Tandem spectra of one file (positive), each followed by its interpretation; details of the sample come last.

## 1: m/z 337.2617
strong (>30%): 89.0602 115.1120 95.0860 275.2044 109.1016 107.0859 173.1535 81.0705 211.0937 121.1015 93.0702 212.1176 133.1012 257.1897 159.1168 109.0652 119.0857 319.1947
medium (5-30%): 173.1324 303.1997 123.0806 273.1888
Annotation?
By mass alone: 173.1324 C13H17+, 159.1168 C12H15+, 123.0806 C8H11O+, 121.1015 C9H13+, 119.0857 C9H11+, 115.1120 C7H15O+, 109.1016 C8H13+, 109.0652 C7H9O+, 107.0859 C8H11+, 95.0860 C7H11+, 93.0702 C7H9+, 89.0602 C4H9O2+, 81.0705 C6H9+. Possible markers: 89.0602 (polyethylene glycol unit). Retention 4.1 min.

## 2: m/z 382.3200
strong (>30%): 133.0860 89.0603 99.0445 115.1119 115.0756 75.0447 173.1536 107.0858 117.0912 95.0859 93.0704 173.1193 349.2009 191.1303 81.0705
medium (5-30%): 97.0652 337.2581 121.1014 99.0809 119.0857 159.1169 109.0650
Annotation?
By mass alone: 159.1169 C12H15+, 121.1014 C9H13+, 119.0857 C9H11+, 117.0912 C6H13O2+, 115.1119 C7H15O+, 115.0756 C6H11O2+, 109.0650 C7H9O+, 107.0858 C8H11+, 99.0809 C6H11O+, 99.0445 C5H7O2+, 97.0652 C6H9O+, 95.0859 C7H11+, 93.0704 C7H9+, 89.0603 C4H9O2+, 81.0705 C6H9+, 75.0447 C3H7O2+. Possible markers: 89.0603 (polyethylene glycol unit). Retention 4.1 min.

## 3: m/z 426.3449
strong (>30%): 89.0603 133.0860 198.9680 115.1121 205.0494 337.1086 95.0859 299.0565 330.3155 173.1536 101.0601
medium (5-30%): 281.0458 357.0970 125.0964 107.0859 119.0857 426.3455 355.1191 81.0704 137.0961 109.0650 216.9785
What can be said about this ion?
By mass alone: 137.0961 C9H13O+, 125.0964 C8H13O+, 119.0857 C9H11+, 115.1121 C7H15O+, 109.0650 C7H9O+, 107.0859 C8H11+, 101.0601 C5H9O2+, 95.0859 C7H11+, 89.0603 C4H9O2+, 81.0704 C6H9+. Possible markers: 89.0603 (polyethylene glycol unit). Retention 4.1 min.

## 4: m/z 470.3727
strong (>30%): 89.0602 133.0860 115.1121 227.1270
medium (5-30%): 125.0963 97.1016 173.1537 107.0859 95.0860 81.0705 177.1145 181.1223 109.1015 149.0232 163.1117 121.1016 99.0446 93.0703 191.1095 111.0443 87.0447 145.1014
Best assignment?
By mass alone: 173.1537 C10H21O2+, 163.1117 C11H15O+, 145.1014 C11H13+, 125.0963 C8H13O+, 121.1016 C9H13+, 115.1121 C7H15O+, 111.0443 C6H7O2+, 109.1015 C8H13+, 107.0859 C8H11+, 99.0446 C5H7O2+, 97.1016 C7H13+, 95.0860 C7H11+, 93.0703 C7H9+, 89.0602 C4H9O2+, 87.0447 C4H7O2+, 81.0705 C6H9+. Possible markers: 89.0602 (polyethylene glycol unit). Retention 4.1 min.

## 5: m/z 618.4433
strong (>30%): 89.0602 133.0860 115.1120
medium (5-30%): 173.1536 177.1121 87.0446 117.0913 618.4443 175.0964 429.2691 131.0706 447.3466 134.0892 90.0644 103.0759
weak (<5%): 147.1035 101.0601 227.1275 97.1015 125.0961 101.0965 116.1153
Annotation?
Ion formula probably C29H64NO12+. The call may need more than this one scan. Retention 4.2 min.
Fragment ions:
- m/z 87.0446 C4H7O2+
- m/z 89.0602 C4H9O2+
- m/z 97.1015 C7H13+
- m/z 101.0601 C5H9O2+
- m/z 103.0759 C5H11O2+
- m/z 115.1120 C7H15O+
- m/z 117.0913 C6H13O2+
- m/z 125.0961 C8H13O+
- m/z 131.0706 C6H11O3+
- m/z 173.1536 C10H21O2+
- m/z 175.0964 C8H15O4+
- m/z 177.1121 C8H17O4+
- m/z 227.1275 C12H19O4+
- m/z 429.2691 C19H41O10+
- m/z 618.4443 precursor

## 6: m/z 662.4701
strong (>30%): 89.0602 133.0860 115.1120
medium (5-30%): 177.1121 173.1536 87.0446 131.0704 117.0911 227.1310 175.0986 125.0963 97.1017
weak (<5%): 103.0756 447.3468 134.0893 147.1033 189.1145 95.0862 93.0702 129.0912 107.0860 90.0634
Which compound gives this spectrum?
By mass alone: 173.1536 C10H21O2+, 131.0704 C6H11O3+, 125.0963 C8H13O+, 117.0911 C6H13O2+, 115.1120 C7H15O+, 97.1017 C7H13+, 89.0602 C4H9O2+, 87.0446 C4H7O2+. Possible markers: 89.0602 (polyethylene glycol unit). Retention 4.2 min.

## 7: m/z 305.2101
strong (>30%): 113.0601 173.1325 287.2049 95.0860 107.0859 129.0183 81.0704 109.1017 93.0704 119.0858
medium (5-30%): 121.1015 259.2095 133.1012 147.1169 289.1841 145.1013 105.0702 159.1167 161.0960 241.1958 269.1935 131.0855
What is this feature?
By mass alone: 173.1325 C13H17+, 159.1167 C12H15+, 147.1169 C11H15+, 145.1013 C11H13+, 131.0855 C10H11+, 121.1015 C9H13+, 119.0858 C9H11+, 113.0601 C6H9O2+, 109.1017 C8H13+, 107.0859 C8H11+, 105.0702 C8H9+, 95.0860 C7H11+, 93.0704 C7H9+, 81.0704 C6H9+. Retention 4.3 min.

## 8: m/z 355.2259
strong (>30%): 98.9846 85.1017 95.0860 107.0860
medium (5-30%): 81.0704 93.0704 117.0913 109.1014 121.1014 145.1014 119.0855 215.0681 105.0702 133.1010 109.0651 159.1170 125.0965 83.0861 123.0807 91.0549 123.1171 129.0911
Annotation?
By mass alone: 159.1170 C12H15+, 145.1014 C11H13+, 129.0911 C7H13O2+, 125.0965 C8H13O+, 123.1171 C9H15+, 123.0807 C8H11O+, 121.1014 C9H13+, 119.0855 C9H11+, 117.0913 C6H13O2+, 109.1014 C8H13+, 109.0651 C7H9O+, 107.0860 C8H11+, 105.0702 C8H9+, 95.0860 C7H11+, 93.0704 C7H9+, 91.0549 C7H7+, 85.1017 C6H13+, 83.0861 C6H11+, 81.0704 C6H9+. Retention 4.3 min.

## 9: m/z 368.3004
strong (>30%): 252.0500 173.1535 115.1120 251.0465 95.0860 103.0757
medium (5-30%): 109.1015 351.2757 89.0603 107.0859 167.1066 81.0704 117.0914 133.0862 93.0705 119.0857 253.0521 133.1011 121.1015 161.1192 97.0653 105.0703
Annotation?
By mass alone: 121.1015 C9H13+, 119.0857 C9H11+, 117.0914 C6H13O2+, 115.1120 C7H15O+, 109.1015 C8H13+, 107.0859 C8H11+, 105.0703 C8H9+, 103.0757 C5H11O2+, 97.0653 C6H9O+, 95.0860 C7H11+, 93.0705 C7H9+, 89.0603 C4H9O2+, 81.0704 C6H9+. Possible markers: 89.0603 (polyethylene glycol unit). Retention 4.5 min.

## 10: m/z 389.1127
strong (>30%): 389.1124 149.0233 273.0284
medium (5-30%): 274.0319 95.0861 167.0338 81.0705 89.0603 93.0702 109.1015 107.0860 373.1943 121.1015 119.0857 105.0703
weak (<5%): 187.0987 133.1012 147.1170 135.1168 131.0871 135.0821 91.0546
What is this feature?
Formula candidates: C14H21N4O7S+, score 0.17. By mass alone: 121.1015 C9H13+, 119.0857 C9H11+, 109.1015 C8H13+, 107.0860 C8H11+, 105.0703 C8H9+, 95.0861 C7H11+, 93.0702 C7H9+, 89.0603 C4H9O2+, 81.0705 C6H9+. Retention 4.5 min.

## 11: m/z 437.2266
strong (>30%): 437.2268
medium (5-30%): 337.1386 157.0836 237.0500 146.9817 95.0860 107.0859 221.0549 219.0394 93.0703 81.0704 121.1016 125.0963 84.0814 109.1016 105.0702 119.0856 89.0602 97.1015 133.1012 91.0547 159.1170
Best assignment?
By mass alone: 159.1170 C12H15+, 125.0963 C8H13O+, 121.1016 C9H13+, 119.0856 C9H11+, 109.1016 C8H13+, 107.0859 C8H11+, 105.0702 C8H9+, 97.1015 C7H13+, 95.0860 C7H11+, 93.0703 C7H9+, 91.0547 C7H7+, 89.0602 C4H9O2+, 84.0814 C5H10N+, 81.0704 C6H9+. Possible markers: 91.0547 (benzyl or tropylium), 89.0602 (polyethylene glycol unit), 84.0814 (lysine or pipecolate immonium). Retention 4.5 min.

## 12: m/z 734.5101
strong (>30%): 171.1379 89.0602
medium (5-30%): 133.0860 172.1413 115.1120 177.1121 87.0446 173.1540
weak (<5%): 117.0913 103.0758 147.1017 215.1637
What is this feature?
By mass alone: 173.1540 C10H21O2+, 115.1120 C7H15O+, 89.0602 C4H9O2+, 87.0446 C4H7O2+. Possible markers: 89.0602 (polyethylene glycol unit). Retention 4.6 min.

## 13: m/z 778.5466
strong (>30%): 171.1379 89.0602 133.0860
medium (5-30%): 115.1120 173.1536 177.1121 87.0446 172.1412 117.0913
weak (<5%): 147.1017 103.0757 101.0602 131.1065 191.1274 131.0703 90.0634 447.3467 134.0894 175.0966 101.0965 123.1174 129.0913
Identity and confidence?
By mass alone: 173.1536 C10H21O2+, 117.0913 C6H13O2+, 115.1120 C7H15O+, 89.0602 C4H9O2+, 87.0446 C4H7O2+. Possible markers: 89.0602 (polyethylene glycol unit). Retention 4.7 min.

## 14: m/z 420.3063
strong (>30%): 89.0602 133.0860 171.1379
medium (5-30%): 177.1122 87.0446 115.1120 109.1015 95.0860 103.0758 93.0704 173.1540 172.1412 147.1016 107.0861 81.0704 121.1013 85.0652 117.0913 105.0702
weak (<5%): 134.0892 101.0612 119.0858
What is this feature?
Formula candidates: C20H42N3O6+, score 0.36. By mass alone: 173.1540 C10H21O2+, 147.1016 C7H15O3+, 121.1013 C9H13+, 117.0913 C6H13O2+, 115.1120 C7H15O+, 109.1015 C8H13+, 107.0861 C8H11+, 105.0702 C8H9+, 103.0758 C5H11O2+, 95.0860 C7H11+, 93.0704 C7H9+, 89.0602 C4H9O2+, 87.0446 C4H7O2+, 85.0652 C5H9O+, 81.0704 C6H9+. Possible markers: 89.0602 (polyethylene glycol unit). Retention 4.7 min.

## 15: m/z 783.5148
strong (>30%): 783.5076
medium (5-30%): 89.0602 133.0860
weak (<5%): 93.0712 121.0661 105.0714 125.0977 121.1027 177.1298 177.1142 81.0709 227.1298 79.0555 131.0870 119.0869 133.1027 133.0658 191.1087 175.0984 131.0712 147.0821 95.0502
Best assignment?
By mass alone: 89.0602 C4H9O2+. Possible markers: 89.0602 (polyethylene glycol unit). Retention 4.7 min.

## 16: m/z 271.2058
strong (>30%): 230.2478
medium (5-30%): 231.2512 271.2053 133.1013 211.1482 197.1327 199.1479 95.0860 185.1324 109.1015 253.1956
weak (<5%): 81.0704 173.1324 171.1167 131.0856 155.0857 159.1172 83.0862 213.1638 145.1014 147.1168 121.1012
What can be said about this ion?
Composition C19H27O+; not identified further. Some main peaks are unassigned, so the spectrum may be mixed. Retention 4.7 min.

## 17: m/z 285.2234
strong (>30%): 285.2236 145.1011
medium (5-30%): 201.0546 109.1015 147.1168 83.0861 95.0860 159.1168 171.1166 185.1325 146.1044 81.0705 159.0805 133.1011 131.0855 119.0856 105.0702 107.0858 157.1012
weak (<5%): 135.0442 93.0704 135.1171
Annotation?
By mass alone: 135.1171 C10H15+, 109.1015 C8H13+, 107.0858 C8H11+, 105.0702 C8H9+, 95.0860 C7H11+, 93.0704 C7H9+, 83.0861 C6H11+, 81.0705 C6H9+. Retention 4.8 min.

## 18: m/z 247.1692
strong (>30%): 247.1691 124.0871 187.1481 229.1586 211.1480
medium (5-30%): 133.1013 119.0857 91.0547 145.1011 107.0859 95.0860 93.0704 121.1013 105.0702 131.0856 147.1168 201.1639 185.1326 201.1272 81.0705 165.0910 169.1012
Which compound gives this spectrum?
Composition C16H23O2+; not identified further. Retention 4.9 min.
Fragment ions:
- m/z 81.0705 C6H9+
- m/z 91.0547 C7H7+
- m/z 93.0704 C7H9+
- m/z 95.0860 C7H11+
- m/z 105.0702 C8H9+
- m/z 107.0859 C8H11+
- m/z 119.0857 C9H11+
- m/z 121.1013 C9H13+
- m/z 131.0856 C10H11+
- m/z 145.1011 C11H13+
- m/z 147.1168 C11H15+
- m/z 165.0910 C10H13O2+ (loss of C6H10)
- m/z 169.1012 C13H13+ (loss of C3H10O2)
- m/z 185.1326 C14H17+ (loss of C2H6O2)
- m/z 187.1481 C14H19+ (loss of C2H4O2)
- m/z 201.1272 C14H17O+ (loss of C2H6O)
- m/z 201.1639 C15H21+ (loss of CH2O2)
- m/z 211.1480 C16H19+ (loss of 2 H2O)
- m/z 229.1586 C16H21O+ (loss of H2O)
- m/z 247.1691 precursor

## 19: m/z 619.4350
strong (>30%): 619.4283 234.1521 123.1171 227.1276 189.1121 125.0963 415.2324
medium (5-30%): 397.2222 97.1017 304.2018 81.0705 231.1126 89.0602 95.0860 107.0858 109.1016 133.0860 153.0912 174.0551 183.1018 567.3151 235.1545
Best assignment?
By mass alone: 125.0963 C8H13O+, 123.1171 C9H15+, 109.1016 C8H13+, 107.0858 C8H11+, 97.1017 C7H13+, 95.0860 C7H11+, 89.0602 C4H9O2+, 81.0705 C6H9+. Possible markers: 89.0602 (polyethylene glycol unit). Retention 5.0 min.

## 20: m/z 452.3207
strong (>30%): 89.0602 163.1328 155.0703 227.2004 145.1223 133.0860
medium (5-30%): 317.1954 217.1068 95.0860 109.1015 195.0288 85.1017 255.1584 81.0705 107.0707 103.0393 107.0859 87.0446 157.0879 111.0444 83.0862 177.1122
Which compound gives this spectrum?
Formula candidates: C22H46NO8+, score 0.30. By mass alone: 163.1328 C8H19O3+, 155.0703 C8H11O3+, 145.1223 C8H17O2+, 111.0444 C6H7O2+, 109.1015 C8H13+, 107.0859 C8H11+, 107.0707 C4H11O3+, 103.0393 C4H7O3+, 95.0860 C7H11+, 89.0602 C4H9O2+, 87.0446 C4H7O2+, 85.1017 C6H13+, 83.0862 C6H11+, 81.0705 C6H9+. Possible markers: 89.0602 (polyethylene glycol unit). Retention 5.3 min.

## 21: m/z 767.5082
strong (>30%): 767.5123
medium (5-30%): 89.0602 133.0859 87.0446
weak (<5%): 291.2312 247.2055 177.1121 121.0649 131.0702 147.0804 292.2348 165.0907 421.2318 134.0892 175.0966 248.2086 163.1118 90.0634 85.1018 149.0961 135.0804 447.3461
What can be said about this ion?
By mass alone: 163.1118 C11H15O+, 149.0961 C10H13O+, 135.0804 C9H11O+, 131.0702 C6H11O3+, 121.0649 C8H9O+, 89.0602 C4H9O2+, 87.0446 C4H7O2+, 85.1018 C6H13+. Possible markers: 89.0602 (polyethylene glycol unit). Retention 5.3 min.

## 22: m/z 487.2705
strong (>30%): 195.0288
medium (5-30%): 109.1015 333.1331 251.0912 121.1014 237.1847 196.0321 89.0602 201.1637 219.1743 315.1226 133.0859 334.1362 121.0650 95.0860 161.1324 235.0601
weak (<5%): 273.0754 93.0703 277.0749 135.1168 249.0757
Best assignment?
Tentatively Macrocarpal N, CC(=O)CCC1C(C2C(=O)CCC2(C)C(CC(C)C)c2c(O)c(C=O)c(O)c(C=O)c2O)C1(C)C or a related isomer (C28H38O7, [M+H]+). Retention 5.5 min.
Fragment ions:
- m/z 93.0703 C7H9+
- m/z 95.0860 C7H11+
- m/z 109.1015 C8H13+
- m/z 121.0650 C8H9O+
- m/z 121.1014 C9H13+
- m/z 135.1168 C10H15+
- m/z 161.1324 C12H17+
- m/z 195.0288 C9H7O5+
- m/z 201.1637 C15H21+
- m/z 219.1743 C15H23O+
- m/z 235.0601 C12H11O5+
- m/z 237.1847 C15H25O2+
- m/z 249.0757 C13H13O5+
- m/z 251.0912 C13H15O5+
- m/z 273.0754 C15H13O5+
- m/z 315.1226 C18H19O5+
- m/z 333.1331 C18H21O6+
Structure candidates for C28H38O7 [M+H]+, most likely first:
- 0.27 Macrocarpal N, CC(=O)CCC1C(C2C(=O)CCC2(C)C(CC(C)C)c2c(O)c(C=O)c(O)c(C=O)c2O)C1(C)C
- 0.73 other

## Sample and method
Listed for the study as a whole: Homo sapiens, environmental samples
Mass spectrometer: Orbitrap (Q-Exactive)
Preparation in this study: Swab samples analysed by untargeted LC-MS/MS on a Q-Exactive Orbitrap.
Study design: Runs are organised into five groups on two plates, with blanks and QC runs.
Material: swab
